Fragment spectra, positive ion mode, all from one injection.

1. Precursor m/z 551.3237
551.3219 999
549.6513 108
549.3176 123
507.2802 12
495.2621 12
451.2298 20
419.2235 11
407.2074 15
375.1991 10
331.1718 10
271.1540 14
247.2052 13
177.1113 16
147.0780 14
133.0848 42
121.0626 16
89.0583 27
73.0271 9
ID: Fragments with one fitting formula: 89.0583 C4H9O2+, 73.0271 C3H5O2+. Possible markers: 89.0583 (polyethylene glycol unit). Elutes at 6.9 min.

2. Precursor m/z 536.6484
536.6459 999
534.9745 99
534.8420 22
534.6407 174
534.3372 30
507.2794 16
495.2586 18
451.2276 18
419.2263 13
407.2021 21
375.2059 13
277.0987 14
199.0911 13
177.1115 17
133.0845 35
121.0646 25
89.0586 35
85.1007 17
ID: Fragments with one fitting formula: 89.0586 C4H9O2+, 85.1007 C6H13+. Possible markers: 89.0586 (polyethylene glycol unit). Elutes at 6.9 min.

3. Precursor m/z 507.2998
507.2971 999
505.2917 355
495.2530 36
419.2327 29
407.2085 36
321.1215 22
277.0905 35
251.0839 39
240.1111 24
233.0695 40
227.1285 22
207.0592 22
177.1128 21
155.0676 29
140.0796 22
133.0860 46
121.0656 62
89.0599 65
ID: Fragments with one fitting formula: 89.0599 C4H9O2+. Possible markers: 89.0599 (polyethylene glycol unit). Elutes at 6.9 min.

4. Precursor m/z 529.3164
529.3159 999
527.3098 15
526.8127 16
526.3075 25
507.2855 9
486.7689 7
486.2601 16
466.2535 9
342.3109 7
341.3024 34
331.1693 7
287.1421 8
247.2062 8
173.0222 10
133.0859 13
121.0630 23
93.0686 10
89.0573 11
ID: Fragments with one fitting formula: 89.0573 C4H9O2+. Possible markers: 89.0573 (polyethylene glycol unit). Elutes at 7.0 min.

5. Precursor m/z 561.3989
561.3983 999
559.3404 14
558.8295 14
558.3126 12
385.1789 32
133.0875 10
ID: Ion formula probably C28H58NaO9+. This scan alone may not settle the call. Elutes at 7.1 min.

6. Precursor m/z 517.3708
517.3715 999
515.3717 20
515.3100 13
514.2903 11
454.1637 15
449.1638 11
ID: Ion formula probably C26H54NaO8+. This scan alone may not settle the call. Elutes at 7.1 min.

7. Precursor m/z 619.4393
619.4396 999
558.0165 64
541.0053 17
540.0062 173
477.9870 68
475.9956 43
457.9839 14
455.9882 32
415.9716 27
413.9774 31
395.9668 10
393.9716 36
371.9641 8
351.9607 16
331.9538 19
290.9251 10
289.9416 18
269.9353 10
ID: Ion formula probably C31H64NaO10+. This ion alone may not settle the call. Elutes at 7.2 min.

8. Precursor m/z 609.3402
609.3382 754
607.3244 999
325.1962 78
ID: Ion formula C34H50NaO8+; adduct and structure open. This ion alone may not settle the call. Elutes at 7.5 min.

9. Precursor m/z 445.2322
445.2321 999 precursor
443.3335 566
390.1713 80
389.1688 447 C16H31NaO7P+ loss of C4H8
371.1574 75 C16H29NaO6P+ loss of C4H10O
345.1786 36
343.1642 92
333.1068 198 C12H23NaO7P+
316.1011 55
315.0960 347 C12H21NaO6P+
287.1007 66 C11H21NaO5P+
277.0427 40 C8H15NaO7P+
259.0329 274 C8H13NaO6P+
231.0381 30
180.0705 38
179.0663 283 C8H12NaO3+
177.0281 30
159.0161 68 C4H9NaO3P+
ID: Ion formula probably C20H39NaO7P+. Elutes at 7.5 min.

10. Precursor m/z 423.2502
237.0510 43 C8H14O6P+
198.9997 42
181.9918 42
180.9884 999 C4H6O6P+
162.9778 338 C4H4O5P+
152.9933 182 C3H6O5P+
134.9830 224 C3H4O4P+
ID: [M+H]+ of C20H39O7P; best candidate, uncertain: dibutyl 2-dibutoxyphosphorylbutanedioate, CCCCOC(=O)CC(C(=O)OCCCC)P(=O)(OCCCC)OCCCC. Class: Organic phosphonic acids and derivatives. Elutes at 7.5 min.
Possible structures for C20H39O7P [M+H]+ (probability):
- dibutyl 2-dibutoxyphosphorylbutanedioate, CCCCOC(=O)CC(C(=O)OCCCC)P(=O)(OCCCC)OCCCC: 0.64
- not listed: 0.36

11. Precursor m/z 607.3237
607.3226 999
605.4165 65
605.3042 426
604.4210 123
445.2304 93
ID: Ion formula probably C34H48NaO8+. Elutes at 7.5 min.

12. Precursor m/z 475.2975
472.3735 59
420.2372 36
370.3306 33
365.1778 37
364.1761 133
363.1722 614 C20H28O4P+
308.1127 220
307.1070 621 C16H20O4P+
252.0501 122
251.0454 999
ID: Ion C28H44O4P+, likely [M+H]+ of C28H43O4P; structure open. Class: Organic phosphoric acids and derivatives. Elutes at 8.0 min.
Possible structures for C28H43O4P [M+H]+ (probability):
- bis(2,4-ditert-butylphenyl) hydrogen phosphate, CC(C)(C)c1ccc(OP(=O)(O)Oc2ccc(C(C)(C)C)cc2C(C)(C)C)c(C(C)(C)C)c1: 0.30
- bis(2,6-ditert-butylphenyl) hydrogen phosphate, CC(C)(C)c1cccc(C(C)(C)C)c1OP(=O)(O)Oc1c(C(C)(C)C)cccc1C(C)(C)C: 0.07
- CC(C)(C)CC(C)(C)c1ccc(OP(=O)(O)Oc2ccc(C(C)(C)CC(C)(C)C)cc2)cc1: 0.04
- bis(3,5-ditert-butylphenyl) hydrogen phosphate, CC(C)(C)c1cc(OP(=O)(O)Oc2cc(C(C)(C)C)cc(C(C)(C)C)c2)cc(C(C)(C)C)c1: 0.03
- not listed: 0.56

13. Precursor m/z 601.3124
601.3111 999 precursor
546.2499 55
545.2469 154 C24H43NaO10P+ loss of C4H8
528.2384 36
527.2372 204 C24H41NaO9P+ loss of C4H10O
501.2571 61
500.2470 50
499.2450 186
472.1782 31
471.1761 156 C20H33NaO9P+
443.1804 64
427.1876 26
316.0990 92
315.0955 538
259.0334 224
213.0273 32
179.0674 227
159.0153 36 C4H9NaO3P+
ID: Ion C28H51NaO10P+, likely [M+Na]+ of C28H51O10P; structure open. This scan alone may not settle the call. Elutes at 8.2 min.

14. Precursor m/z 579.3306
449.1918 39
393.1283 46 C16H26O9P+
375.1174 44
319.0553 138
291.0582 42 C11H16O7P+
275.0685 42
263.9984 52
262.9948 999
244.9839 211 C8H6O7P+
237.0511 85
234.9990 310
219.0037 107
216.9888 196 C7H6O6P+
180.9884 606 C4H6O6P+
162.9780 97 C4H4O5P+
152.9937 36
145.0032 60 C5H6O3P+
134.9825 45 C3H4O4P+
ID: Ion C28H52O10P+, likely [M+H]+ of C28H51O10P; structure open. This scan alone may not settle the call. Elutes at 8.3 min.
Possible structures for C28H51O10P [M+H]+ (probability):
- CCCCOC(=O)CC(C(=O)OCCCC)P(=O)(OCCCC)C(CC(=O)OCCCC)C(=O)OCCCC (in silico): 0.13
- not listed: 0.87

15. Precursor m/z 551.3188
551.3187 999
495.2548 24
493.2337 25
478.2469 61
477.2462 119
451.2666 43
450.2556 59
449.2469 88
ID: Precursor loses C4H8 to 495.2548. Tentative formulas, best first: C30H47O9+ (score 0.09, explains 100%). Elutes at 8.4 min.

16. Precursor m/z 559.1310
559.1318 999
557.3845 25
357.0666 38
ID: Likely siloxane background ion. This scan alone may not settle the call. Elutes at 8.5 min.

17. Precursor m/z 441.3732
441.3731 999 precursor
423.3620 66 C30H47O+ loss of H2O
287.2366 121 C20H31O+
285.2212 28 C20H29O+
236.1792 28
235.1708 86
233.1898 66 C16H25O+
191.1791 30 C14H23+
189.1641 50 C14H21+
149.0956 69 C10H13O+
137.1314 35 C10H17+
135.1181 42
135.0783 60 C9H11O+
123.1173 29 C9H15+
121.0998 40 C9H13+
119.0865 26
109.0992 31 C8H13+
95.0860 36 C7H11+
ID: Likely 11-oxo-alpha-amyrin, CC1CCC2(C)CCC3(C)C(=CC(=O)C4C5(C)CCC(O)C(C)(C)C5CCC43C)C2C1C or a close isomer (C30H48O2, [M+H]+). Class: Prenol lipids. Elutes at 8.9 min.
Possible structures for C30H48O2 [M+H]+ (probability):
- 11-oxo-alpha-amyrin, CC1CCC2(C)CCC3(C)C(=CC(=O)C4C5(C)CCC(O)C(C)(C)C5CCC43C)C2C1C: 0.37
- 11-oxo-beta-amyrin, CC1(C)CCC2(C)CCC3(C)C(=CC(=O)C4C5(C)CCC(O)C(C)(C)C5CCC43C)C2C1: 0.34
- not listed: 0.29

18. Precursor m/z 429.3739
429.3741 999 precursor
411.3620 171 C29H47O+ loss of H2O
393.3519 120 C29H45+ loss of 2 H2O
369.3115 76 C26H41O+ loss of C3H8O
303.2702 65
213.1607 66 C16H21+
197.1305 84 C15H17+
185.1302 69 C14H17+
175.1112 230 C12H15O+
173.1329 72 C13H17+
163.1119 100 C11H15O+
162.1369 69
159.1147 118 C12H15+
157.0996 125 C12H13+
149.1345 69
109.0993 76 C8H13+
107.0854 111 C8H11+
95.0844 106 C7H11+
ID: Ion C29H49O2+, likely [M+H]+ of C29H48O2; structure open. Class: Steroids and steroid derivatives. Elutes at 9.4 min.
Possible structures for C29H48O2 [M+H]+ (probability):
- CCC(CCC(C)C1CCC2C3C(=O)C=C4CC(O)CCC4(C)C3CCC12C)C(C)C: 0.36
- CCC(CCC(C)C1CCC2C3C(C=O)=C4CC(O)CCC4(C)C3CCC12C)C(C)C: 0.11
- Stigmastane-3,6-dione, CCC(CCC(C)C1CCC2C3CC(=O)C4CC(=O)CCC4(C)C3CCC12C)C(C)C: 0.10
- CC(C)CCCC(C)C1CCC2C3CC=C4C(C)(C)C(O)CCC4(C)C3C(=O)CC12C: 0.05
- CCC(CCC(C)C1CCC2C3C(=O)C(=O)C4CCCCC4(C)C3CCC12C)C(C)C: 0.04
- not listed: 0.34

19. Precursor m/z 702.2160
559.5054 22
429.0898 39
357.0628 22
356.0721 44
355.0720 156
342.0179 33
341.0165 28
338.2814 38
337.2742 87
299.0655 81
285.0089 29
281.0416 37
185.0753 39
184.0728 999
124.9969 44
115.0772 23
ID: Likely siloxane background ion. Elutes at 9.6 min.

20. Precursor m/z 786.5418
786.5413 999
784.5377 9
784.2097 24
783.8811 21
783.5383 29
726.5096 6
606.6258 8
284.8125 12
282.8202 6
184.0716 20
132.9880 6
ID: Ion formula probably C44H78NNaO7P+. This ion alone may not settle the call. Elutes at 9.7 min.

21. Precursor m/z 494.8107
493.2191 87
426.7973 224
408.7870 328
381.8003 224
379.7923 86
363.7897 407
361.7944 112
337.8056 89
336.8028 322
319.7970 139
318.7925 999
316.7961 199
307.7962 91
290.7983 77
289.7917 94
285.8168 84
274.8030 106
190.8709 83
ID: Likely inorganic or metal-containing ion. Elutes at 10.4 min.

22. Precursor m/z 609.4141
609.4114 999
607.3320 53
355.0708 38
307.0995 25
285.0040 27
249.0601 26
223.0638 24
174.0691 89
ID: Likely siloxane background ion. This scan alone may not settle the call. Elutes at 10.5 min.

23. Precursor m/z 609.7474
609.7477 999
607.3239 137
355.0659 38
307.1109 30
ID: Likely siloxane background ion. This scan alone may not settle the call. Elutes at 10.6 min.

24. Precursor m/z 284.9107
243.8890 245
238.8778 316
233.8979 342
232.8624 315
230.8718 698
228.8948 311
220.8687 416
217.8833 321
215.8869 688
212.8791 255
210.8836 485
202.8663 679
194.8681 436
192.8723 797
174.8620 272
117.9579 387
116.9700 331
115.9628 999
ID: Likely inorganic or metal-containing ion. Elutes at 10.8 min.

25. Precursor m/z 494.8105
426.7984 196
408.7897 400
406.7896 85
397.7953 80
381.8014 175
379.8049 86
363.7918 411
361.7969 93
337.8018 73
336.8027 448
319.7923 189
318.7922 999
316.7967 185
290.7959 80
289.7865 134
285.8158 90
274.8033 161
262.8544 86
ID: Likely inorganic or metal-containing ion. Elutes at 11.0 min.

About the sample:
Source: Homo sapiens
Mass spectrometer: maXis
Method: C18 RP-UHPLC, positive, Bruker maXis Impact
Material: vaginal swab
Clinical group: pregnant
Treatment: before probiotic supplement
Data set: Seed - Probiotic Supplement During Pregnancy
